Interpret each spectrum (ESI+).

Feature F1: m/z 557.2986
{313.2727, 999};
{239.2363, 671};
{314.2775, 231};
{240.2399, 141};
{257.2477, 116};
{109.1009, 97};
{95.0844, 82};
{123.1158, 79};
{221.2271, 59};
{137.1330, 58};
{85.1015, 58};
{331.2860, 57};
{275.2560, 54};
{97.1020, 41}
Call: A weak lead: SQMG 16:0, C25H48O11S, [M+H]+. Estimated probability 0.66. tR 7.0 min.
Peak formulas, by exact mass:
- m/z 85.1015 C6H13+
- m/z 95.0844 C7H11+
- m/z 109.1009 C8H13+
- m/z 123.1158 C9H15+
- m/z 239.2363 C16H31O+
- m/z 257.2477 C16H33O2+
- m/z 275.2560 C16H35O3+
- m/z 313.2727 C19H37O3+

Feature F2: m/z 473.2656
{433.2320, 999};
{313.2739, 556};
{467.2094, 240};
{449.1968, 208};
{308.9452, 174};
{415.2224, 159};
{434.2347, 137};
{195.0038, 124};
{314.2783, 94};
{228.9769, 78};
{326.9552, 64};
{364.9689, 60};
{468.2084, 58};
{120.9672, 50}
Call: Best ion formula, uncertain: C22H43NaO7P+. Another ion of the same compound would help confirm this. tR 7.0 min.

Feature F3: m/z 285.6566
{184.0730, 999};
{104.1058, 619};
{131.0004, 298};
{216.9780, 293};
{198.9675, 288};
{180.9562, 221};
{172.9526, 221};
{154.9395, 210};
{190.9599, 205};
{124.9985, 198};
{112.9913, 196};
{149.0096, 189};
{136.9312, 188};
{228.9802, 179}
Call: Not annotated. tR 7.0 min.

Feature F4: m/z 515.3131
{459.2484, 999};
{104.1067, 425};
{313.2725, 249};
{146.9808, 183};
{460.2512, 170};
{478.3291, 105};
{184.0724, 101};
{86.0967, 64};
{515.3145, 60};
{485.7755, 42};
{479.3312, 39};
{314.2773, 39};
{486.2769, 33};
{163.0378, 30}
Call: Precursor loses C4H8 to 459.2484. Small ions: 104.1067 C5H14NO+, 86.0967 C5H12N+. Possible markers: 104.1067 (choline). tR 7.0 min.

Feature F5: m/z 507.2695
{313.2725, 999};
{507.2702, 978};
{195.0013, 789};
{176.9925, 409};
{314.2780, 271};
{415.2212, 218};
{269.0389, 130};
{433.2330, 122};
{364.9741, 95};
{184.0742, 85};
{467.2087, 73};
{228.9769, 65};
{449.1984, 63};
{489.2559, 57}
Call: Likely the lipid LPG 16:0 (C22H45O9P, [M+Na]+). Estimated probability 0.82. tR 7.1 min.
Peak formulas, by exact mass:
- m/z 176.9925 C3H7NaO5P+
- m/z 195.0013 C3H9NaO6P+
- m/z 313.2725 C19H37O3+ (C3H8NaO6P lost)
- m/z 489.2559 C22H43NaO8P+ (H2O lost)
- m/z 507.2702 C22H45NaO9P+ precursor

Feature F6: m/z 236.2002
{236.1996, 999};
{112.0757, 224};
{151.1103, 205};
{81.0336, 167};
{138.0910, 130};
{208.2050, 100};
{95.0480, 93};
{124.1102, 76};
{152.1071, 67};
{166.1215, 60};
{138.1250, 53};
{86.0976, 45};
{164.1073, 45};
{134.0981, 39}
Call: Likely the lipid FA 10:2 amide of piperidine (C15H25NO, [M+H]+). Estimated probability 0.75. tR 7.1 min.
Peak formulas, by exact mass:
- m/z 81.0336 C5H5O+ (C10H21N lost)
- m/z 95.0480 C6H7O+ (C9H19N lost)
- m/z 112.0757 C6H10NO+ (C9H16 lost)
- m/z 138.0910 C8H12NO+ (C7H14 lost)
- m/z 151.1103 C10H15O+ (C5H11N lost)
- m/z 152.1071 C9H14NO+ (C6H12 lost)
- m/z 164.1073 C10H14NO+ (C5H12 lost)
- m/z 166.1215 C10H16NO+ (C5H10 lost)
- m/z 208.2050 C14H26N+ (CO lost)
- m/z 236.1996 C15H26NO+ precursor

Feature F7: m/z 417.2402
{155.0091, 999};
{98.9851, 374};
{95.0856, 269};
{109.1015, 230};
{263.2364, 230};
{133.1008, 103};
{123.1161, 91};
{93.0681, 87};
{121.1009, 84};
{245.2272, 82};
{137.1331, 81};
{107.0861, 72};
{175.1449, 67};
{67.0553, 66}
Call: Best ion formula, uncertain: C21H38O6P+. Estimated probability 0.64. tR 7.1 min.
Peak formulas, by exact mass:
- m/z 95.0856 C7H11+
- m/z 107.0861 C8H11+
- m/z 109.1015 C8H13+
- m/z 121.1009 C9H13+
- m/z 123.1161 C9H15+
- m/z 133.1008 C10H13+
- m/z 155.0091 C3H8O5P+
- m/z 263.2364 C18H31O+ (C3H7O5P lost)
Chance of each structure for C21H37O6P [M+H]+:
- 0.43 CPA(18:2(9Z,12Z)/0:0), CCCCCC=CCC=CCCCCCCCC(=O)OCC1COP(=O)(O)O1
- 0.57 not listed

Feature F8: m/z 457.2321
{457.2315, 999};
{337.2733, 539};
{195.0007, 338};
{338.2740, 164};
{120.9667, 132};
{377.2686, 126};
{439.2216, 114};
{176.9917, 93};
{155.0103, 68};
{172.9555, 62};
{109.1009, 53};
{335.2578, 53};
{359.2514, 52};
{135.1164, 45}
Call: Composition C21H39NaO7P+; not identified further. tR 7.1 min.

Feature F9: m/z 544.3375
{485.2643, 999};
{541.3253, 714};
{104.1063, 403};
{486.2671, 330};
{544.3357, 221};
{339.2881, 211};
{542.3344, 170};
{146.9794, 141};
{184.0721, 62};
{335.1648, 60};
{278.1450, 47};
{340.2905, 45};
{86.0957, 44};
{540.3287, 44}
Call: C26H52NNaO7P+; most likely C26H52NO7P as [M+Na]+. No structure assigned. Class: Glycerophospholipids. Estimated probability 0.92. tR 7.2 min.
Peak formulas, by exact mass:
- m/z 86.0957 C5H12N+
- m/z 104.1063 C5H14NO+
- m/z 339.2881 C21H39O3+
- m/z 485.2643 C23H43NaO7P+ (C3H9N lost)
- m/z 544.3357 C26H52NNaO7P+ precursor

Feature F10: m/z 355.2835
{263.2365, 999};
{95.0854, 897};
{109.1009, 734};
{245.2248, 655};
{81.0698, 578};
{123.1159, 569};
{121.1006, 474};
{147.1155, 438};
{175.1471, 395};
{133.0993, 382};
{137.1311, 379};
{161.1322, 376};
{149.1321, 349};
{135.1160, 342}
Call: C21H39O4+; most likely C21H38O4 as [M+H]+. No structure assigned. Estimated probability 0.95. tR 7.2 min.
Peak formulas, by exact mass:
- m/z 81.0698 C6H9+
- m/z 95.0854 C7H11+
- m/z 109.1009 C8H13+
- m/z 121.1006 C9H13+
- m/z 123.1159 C9H15+
- m/z 135.1160 C10H15+
- m/z 137.1311 C10H17+
- m/z 147.1155 C11H15+
- m/z 149.1321 C11H17+
- m/z 161.1322 C12H17+ (C9H22O4 lost)
- m/z 175.1471 C13H19+ (C8H20O4 lost)
- m/z 245.2248 C18H29+ (C3H10O4 lost)
- m/z 263.2365 C18H31O+ (C3H8O3 lost)

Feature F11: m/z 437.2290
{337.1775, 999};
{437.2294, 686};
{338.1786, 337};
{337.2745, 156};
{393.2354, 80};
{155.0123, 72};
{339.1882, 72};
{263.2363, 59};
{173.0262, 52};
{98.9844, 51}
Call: Best ion formula, uncertain: C25H34NaO5+. Estimated probability 0.66. tR 7.4 min.
Peak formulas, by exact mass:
- m/z 263.2363 C18H31O+ (C7H3NaO4 lost)
- m/z 437.2294 C25H34NaO5+ precursor

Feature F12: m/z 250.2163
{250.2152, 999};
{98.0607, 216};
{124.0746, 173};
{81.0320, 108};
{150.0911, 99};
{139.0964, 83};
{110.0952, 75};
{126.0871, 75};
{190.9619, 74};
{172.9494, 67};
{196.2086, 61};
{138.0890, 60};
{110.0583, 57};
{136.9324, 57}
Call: Composition C16H28NO+; not identified further. A better scan would help confirm this. tR 7.5 min.

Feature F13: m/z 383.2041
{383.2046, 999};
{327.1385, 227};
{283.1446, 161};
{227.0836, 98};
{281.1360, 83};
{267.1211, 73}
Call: [M+Na]+ of C18H32O7; best candidate, uncertain: Tributyl citrate, CCCCOC(=O)CC(O)(CC(=O)OCCCC)C(=O)OCCCC. tR 7.5 min.

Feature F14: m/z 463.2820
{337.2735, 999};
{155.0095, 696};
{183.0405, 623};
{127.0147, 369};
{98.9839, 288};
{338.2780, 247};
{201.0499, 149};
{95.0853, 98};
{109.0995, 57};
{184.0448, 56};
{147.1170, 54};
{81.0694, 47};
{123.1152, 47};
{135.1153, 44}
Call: Tentatively CCCCCC=CCC=CCCCCCCCC(=O)OCC(O)COP(=O)(O)OCC or a related isomer (C23H43O7P, [M+H]+). Class: Glycerophospholipids. Estimated probability 0.52. tR 7.5 min.
Peak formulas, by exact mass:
- m/z 81.0694 C6H9+
- m/z 95.0853 C7H11+
- m/z 98.9839 H4O4P+
- m/z 123.1152 C9H15+
- m/z 127.0147 C2H8O4P+
- m/z 135.1153 C10H15+
- m/z 147.1170 C11H15+
- m/z 155.0095 C3H8O5P+
- m/z 183.0405 C5H12O5P+
- m/z 337.2735 C21H37O3+ (C2H7O4P lost)
Chance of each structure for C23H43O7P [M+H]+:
- 0.41 CCCCCC=CCC=CCCCCCCCC(=O)OCC(O)COP(=O)(O)OCC
- 0.05 CCCCCC=CCC=CCCCCCCCC(=O)OC(CO)COP(=O)(O)OCC (in silico)
- 0.54 not listed

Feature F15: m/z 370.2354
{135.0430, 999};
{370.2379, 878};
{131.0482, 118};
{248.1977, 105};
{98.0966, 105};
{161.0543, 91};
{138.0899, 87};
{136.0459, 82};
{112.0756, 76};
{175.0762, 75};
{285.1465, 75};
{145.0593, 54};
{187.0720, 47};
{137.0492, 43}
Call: [M+H]+ of C23H31NO3; best candidate, uncertain: O=C(C=CCCCCCCC=Cc1ccc2c(c1)OCO2)N1CCCCC1. Class: Benzodioxoles. Estimated probability 0.59. tR 7.9 min.
Peak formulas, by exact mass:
- m/z 98.0966 C6H12N+
- m/z 112.0756 C6H10NO+
- m/z 131.0482 C9H7O+
- m/z 135.0430 C8H7O2+
- m/z 138.0899 C8H12NO+
- m/z 285.1465 C18H21O3+ (C5H11N lost)
- m/z 370.2379 C23H32NO3+ precursor
Chance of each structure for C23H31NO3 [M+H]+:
- 0.59 O=C(C=CCCCCCCC=Cc1ccc2c(c1)OCO2)N1CCCCC1
- 0.41 not listed

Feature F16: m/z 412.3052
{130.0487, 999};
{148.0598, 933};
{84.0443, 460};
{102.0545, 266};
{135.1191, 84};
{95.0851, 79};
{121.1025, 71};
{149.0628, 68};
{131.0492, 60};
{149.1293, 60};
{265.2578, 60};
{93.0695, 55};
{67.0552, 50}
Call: A weak lead: FA 18:1 amide of glutamic acid, C23H41NO5, [M+H]+. Estimated probability 0.52. tR 7.9 min.
Peak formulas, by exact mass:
- m/z 84.0443 C4H6NO+
- m/z 93.0695 C7H9+
- m/z 95.0851 C7H11+
- m/z 102.0545 C4H8NO2+
- m/z 130.0487 C5H8NO3+
- m/z 148.0598 C5H10NO4+

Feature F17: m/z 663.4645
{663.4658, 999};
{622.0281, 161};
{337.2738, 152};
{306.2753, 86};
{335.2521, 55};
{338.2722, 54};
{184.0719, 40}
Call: Best ion formula, uncertain: C33H68NaO11+. Another ion of the same compound would help confirm this. tR 8.0 min.

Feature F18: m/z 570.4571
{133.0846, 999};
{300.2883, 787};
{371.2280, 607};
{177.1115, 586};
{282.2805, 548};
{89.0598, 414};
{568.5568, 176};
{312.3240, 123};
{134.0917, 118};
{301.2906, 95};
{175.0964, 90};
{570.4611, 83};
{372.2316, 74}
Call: Best ion formula, uncertain: C29H64NO9+. A better scan would help confirm this. Estimated probability 0.84. tR 8.1 min.
Peak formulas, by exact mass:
- m/z 89.0598 C4H9O2+
- m/z 133.0846 C6H13O3+
- m/z 175.0964 C8H15O4+
- m/z 177.1115 C8H17O4+
- m/z 300.2883 C18H38NO2+
- m/z 312.3240 C20H42NO+
- m/z 371.2280 C16H35O9+ (C13H29N lost)
- m/z 570.4611 C29H64NO9+ precursor

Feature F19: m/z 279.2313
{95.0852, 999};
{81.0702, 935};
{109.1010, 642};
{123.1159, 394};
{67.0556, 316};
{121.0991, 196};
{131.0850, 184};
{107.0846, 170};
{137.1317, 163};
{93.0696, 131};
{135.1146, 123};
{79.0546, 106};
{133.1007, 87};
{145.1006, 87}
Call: Likely the lipid FA 18:3 (C18H30O2, [M+H]+). Estimated probability 0.82. tR 8.2 min.
Peak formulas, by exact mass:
- m/z 79.0546 C6H7+
- m/z 81.0702 C6H9+ (C12H22O2 lost)
- m/z 93.0696 C7H9+ (C11H22O2 lost)
- m/z 95.0852 C7H11+ (C11H20O2 lost)
- m/z 107.0846 C8H11+ (C10H20O2 lost)
- m/z 109.1010 C8H13+ (C10H18O2 lost)
- m/z 123.1159 C9H15+ (C9H16O2 lost)
- m/z 131.0850 C10H11+ (C8H20O2 lost)
- m/z 133.1007 C10H13+ (C8H18O2 lost)
- m/z 137.1317 C10H17+ (C8H14O2 lost)
- m/z 145.1006 C11H13+ (C7H18O2 lost)

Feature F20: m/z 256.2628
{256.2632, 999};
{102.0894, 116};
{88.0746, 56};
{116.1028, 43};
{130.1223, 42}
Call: Composition C16H34NO+; not identified further. A better scan would help confirm this. tR 8.3 min.

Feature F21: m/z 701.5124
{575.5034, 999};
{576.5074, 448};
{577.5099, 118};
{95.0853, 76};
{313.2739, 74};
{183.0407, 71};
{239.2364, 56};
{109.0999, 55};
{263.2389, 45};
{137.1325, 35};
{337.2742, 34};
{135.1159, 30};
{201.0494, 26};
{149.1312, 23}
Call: Tentatively 1-palmitoyl-2-linoleoyl-glycero-3-phosphoethanol, CCCCCC=CCC=CCCCCCCCC(=O)OC(COC(=O)CCCCCCCCCCCCCCC)COP(=O)(O)OCC or a related isomer (C39H73O8P, [M+H]+). Class: Glycerophospholipids. Estimated probability 0.55. tR 8.4 min.
Peak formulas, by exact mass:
- m/z 95.0853 C7H11+
- m/z 109.0999 C8H13+
- m/z 183.0407 C5H12O5P+
- m/z 239.2364 C16H31O+
- m/z 313.2739 C19H37O3+
- m/z 575.5034 C37H67O4+ (C2H7O4P lost)
Chance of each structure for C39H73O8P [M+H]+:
- 0.55 1-palmitoyl-2-linoleoyl-glycero-3-phosphoethanol, CCCCCC=CCC=CCCCCCCCC(=O)OC(COC(=O)CCCCCCCCCCCCCCC)COP(=O)(O)OCC
- 0.13 CCCCCC=CCC=CCCCCCCCC(=O)OCC(COP(=O)(O)OCC)OC(=O)CCCCCCCCCCCCCCC
- 0.03 CCCCCC=CCC=CCCCCCCCC(=O)OC(COC(=O)C(C)CCCCCCCCCCCCC)COP(=O)(O)OCC
- 0.29 not listed

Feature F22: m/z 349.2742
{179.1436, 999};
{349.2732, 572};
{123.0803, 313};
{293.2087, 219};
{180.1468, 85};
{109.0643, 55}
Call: Composition C22H37O3+; not identified further. A better scan would help confirm this. tR 8.7 min.

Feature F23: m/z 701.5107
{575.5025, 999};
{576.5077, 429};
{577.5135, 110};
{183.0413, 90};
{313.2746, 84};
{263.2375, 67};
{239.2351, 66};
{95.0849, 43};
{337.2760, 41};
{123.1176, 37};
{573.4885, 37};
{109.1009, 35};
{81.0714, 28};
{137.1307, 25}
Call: Tentatively 1-palmitoyl-2-linoleoyl-glycero-3-phosphoethanol, CCCCCC=CCC=CCCCCCCCC(=O)OC(COC(=O)CCCCCCCCCCCCCCC)COP(=O)(O)OCC or a related isomer (C39H73O8P, [M+H]+). Class: Glycerophospholipids. Estimated probability 0.56. tR 9.0 min.
Peak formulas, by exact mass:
- m/z 95.0849 C7H11+
- m/z 183.0413 C5H12O5P+
- m/z 239.2351 C16H31O+
- m/z 263.2375 C18H31O+
- m/z 575.5025 C37H67O4+ (C2H7O4P lost)
Chance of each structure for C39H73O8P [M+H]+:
- 0.56 1-palmitoyl-2-linoleoyl-glycero-3-phosphoethanol, CCCCCC=CCC=CCCCCCCCC(=O)OC(COC(=O)CCCCCCCCCCCCCCC)COP(=O)(O)OCC
- 0.13 CCCCCC=CCC=CCCCCCCCC(=O)OCC(COP(=O)(O)OCC)OC(=O)CCCCCCCCCCCCCCC
- 0.03 CCCCCC=CCC=CCCCCCCCC(=O)OC(COC(=O)C(C)CCCCCCCCCCCCC)COP(=O)(O)OCC
- 0.28 not listed

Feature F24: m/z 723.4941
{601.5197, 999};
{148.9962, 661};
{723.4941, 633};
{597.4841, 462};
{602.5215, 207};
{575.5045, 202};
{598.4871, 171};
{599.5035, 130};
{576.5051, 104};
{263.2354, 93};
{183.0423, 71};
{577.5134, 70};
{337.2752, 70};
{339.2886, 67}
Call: Best ion formula, uncertain: C39H73NaO8P+. Class: Glycerophospholipids. Estimated probability 0.84. tR 9.3 min.
Peak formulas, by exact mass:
- m/z 148.9962 C2H7NaO4P+
- m/z 183.0423 C12H7O2+
- m/z 263.2354 C18H31O+
- m/z 339.2886 C21H39O3+
- m/z 575.5045 C37H67O4+ (C2H6NaO4P lost)
- m/z 723.4941 C39H73NaO8P+ precursor

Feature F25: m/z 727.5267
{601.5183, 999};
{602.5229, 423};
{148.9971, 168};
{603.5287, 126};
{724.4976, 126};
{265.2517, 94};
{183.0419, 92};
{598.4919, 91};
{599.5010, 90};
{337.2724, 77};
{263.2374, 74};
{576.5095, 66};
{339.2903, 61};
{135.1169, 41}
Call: Tentatively CCCCCC=CCC=CCCCCCCCC(=O)OC(COC(=O)CCCCCCCC=CCCCCCCCC)COP(=O)(O)OCC or a related isomer (C41H75O8P, [M+H]+). Estimated probability 0.60. tR 9.4 min.
Peak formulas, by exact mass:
- m/z 135.1169 C10H15+
- m/z 183.0419 C5H12O5P+
- m/z 263.2374 C18H31O+
- m/z 265.2517 C18H33O+
- m/z 337.2724 C21H37O3+
- m/z 599.5010 C39H67O4+ (C2H9O4P lost)
- m/z 601.5183 C39H69O4+ (C2H7O4P lost)
Chance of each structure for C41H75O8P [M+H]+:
- 0.60 CCCCCC=CCC=CCCCCCCCC(=O)OC(COC(=O)CCCCCCCC=CCCCCCCCC)COP(=O)(O)OCC
- 0.04 CCCCCC=CCC=CCCCCCCCCCC(=O)OC(COC(=O)CCCCCCCC=CCCCCCC)COP(=O)(O)OCC
- 0.36 not listed

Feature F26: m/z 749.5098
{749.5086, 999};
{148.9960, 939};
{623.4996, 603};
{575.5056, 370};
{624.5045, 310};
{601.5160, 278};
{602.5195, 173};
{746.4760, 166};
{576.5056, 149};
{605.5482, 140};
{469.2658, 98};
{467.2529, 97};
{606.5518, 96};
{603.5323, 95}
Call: C41H75NaO8P+; most likely C41H75O8P as [M+Na]+. No structure assigned. Estimated probability 0.93. tR 9.5 min.
Peak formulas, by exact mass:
- m/z 148.9960 C2H7NaO4P+
- m/z 469.2658 C23H43NaO6P+
- m/z 749.5086 C41H75NaO8P+ precursor
Chance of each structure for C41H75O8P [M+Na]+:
- 0.30 CCCCCC=CCC=CCCCCCCCC(=O)OC(COC(=O)CCCCCCCC=CCCCCCCCC)COP(=O)(O)OCC
- 0.09 CCCCCC=CCC=CCC=CCCCCCCC(=O)OC(COC(=O)CCCCCCCCCCCCCCC)COP(=O)(O)OCC
- 0.61 not listed

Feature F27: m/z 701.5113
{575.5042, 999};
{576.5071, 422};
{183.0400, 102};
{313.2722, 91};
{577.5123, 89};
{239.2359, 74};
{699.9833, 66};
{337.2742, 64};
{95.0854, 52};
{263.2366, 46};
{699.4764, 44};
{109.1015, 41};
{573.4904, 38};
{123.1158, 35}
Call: Tentatively 1-palmitoyl-2-linoleoyl-glycero-3-phosphoethanol, CCCCCC=CCC=CCCCCCCCC(=O)OC(COC(=O)CCCCCCCCCCCCCCC)COP(=O)(O)OCC or a related isomer (C39H73O8P, [M+H]+). Class: Glycerophospholipids. Estimated probability 0.56. tR 9.5 min.
Peak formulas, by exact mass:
- m/z 95.0854 C7H11+
- m/z 109.1015 C8H13+
- m/z 183.0400 C5H12O5P+
- m/z 239.2359 C16H31O+
- m/z 263.2366 C18H31O+
- m/z 313.2722 C19H37O3+
- m/z 337.2742 C21H37O3+
- m/z 575.5042 C37H67O4+ (C2H7O4P lost)
Chance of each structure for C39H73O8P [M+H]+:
- 0.56 1-palmitoyl-2-linoleoyl-glycero-3-phosphoethanol, CCCCCC=CCC=CCCCCCCCC(=O)OC(COC(=O)CCCCCCCCCCCCCCC)COP(=O)(O)OCC
- 0.13 CCCCCC=CCC=CCCCCCCCC(=O)OCC(COP(=O)(O)OCC)OC(=O)CCCCCCCCCCCCCCC
- 0.03 CCCCCC=CCC=CCCCCCCCC(=O)OC(COC(=O)C(C)CCCCCCCCCCCCC)COP(=O)(O)OCC
- 0.28 not listed

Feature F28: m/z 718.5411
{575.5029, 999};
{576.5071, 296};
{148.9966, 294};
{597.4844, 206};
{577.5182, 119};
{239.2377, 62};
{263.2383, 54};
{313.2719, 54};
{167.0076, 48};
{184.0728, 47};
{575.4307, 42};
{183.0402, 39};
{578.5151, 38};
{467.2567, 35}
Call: Tentatively 1-palmitoyl-2-linoleoyl-glycero-3-phosphoethanol, CCCCCC=CCC=CCCCCCCCC(=O)OC(COC(=O)CCCCCCCCCCCCCCC)COP(=O)(O)OCC or a related isomer (C39H73O8P, [M+NH4]+). Class: Glycerophospholipids. Estimated probability 0.69. tR 9.6 min.
Peak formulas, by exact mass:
- m/z 184.0728 C5H15NO4P+
- m/z 313.2719 C19H37O3+
- m/z 575.5029 C37H67O4+ (C2H10NO4P lost)
- m/z 577.5182 C37H69O4+ (C2H8NO4P lost)
- m/z 597.4844 C32H70O7P+ (C7H7NO lost)
Chance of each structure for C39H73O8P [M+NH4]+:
- 0.69 1-palmitoyl-2-linoleoyl-glycero-3-phosphoethanol, CCCCCC=CCC=CCCCCCCCC(=O)OC(COC(=O)CCCCCCCCCCCCCCC)COP(=O)(O)OCC
- 0.08 CCCCCC=CCC=CCCCCCCCC(=O)OCC(COP(=O)(O)OCC)OC(=O)CCCCCCCCCCCCCCC
- 0.23 not listed

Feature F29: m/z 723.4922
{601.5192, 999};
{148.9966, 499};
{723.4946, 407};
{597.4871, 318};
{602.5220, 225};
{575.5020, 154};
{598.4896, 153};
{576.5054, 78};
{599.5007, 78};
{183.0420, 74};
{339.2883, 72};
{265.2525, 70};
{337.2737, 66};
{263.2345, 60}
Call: Best ion formula, uncertain: C39H73NaO8P+. tR 9.8 min.

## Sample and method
Source given for the study: food metagenome
Instrument: maXis
Sample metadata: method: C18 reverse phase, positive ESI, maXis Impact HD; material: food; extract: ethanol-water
Dataset: GFOP - Food - Plate1-26;28
Keywords: Food, Global FoodOmics, GFOP, Beverage
Repository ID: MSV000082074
